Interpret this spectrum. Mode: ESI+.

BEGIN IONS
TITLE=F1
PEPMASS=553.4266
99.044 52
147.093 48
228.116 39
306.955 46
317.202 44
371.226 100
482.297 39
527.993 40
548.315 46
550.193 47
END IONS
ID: Tentative composition C29H61O9+. A better scan would help confirm this. Much of the strong signal is not assigned to this ion. Eluted at 429 s.

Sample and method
Organism or sample type: Homo sapiens
Mass spectrometer: maXis
Study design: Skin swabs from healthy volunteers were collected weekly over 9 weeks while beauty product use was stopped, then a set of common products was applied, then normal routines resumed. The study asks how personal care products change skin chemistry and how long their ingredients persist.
Material: skin swab, Foot
Treatment: personal products resumed
Clinical group: healthy
Time: week 8
Method: C18 positive ESI, maXis Q-TOF
Project: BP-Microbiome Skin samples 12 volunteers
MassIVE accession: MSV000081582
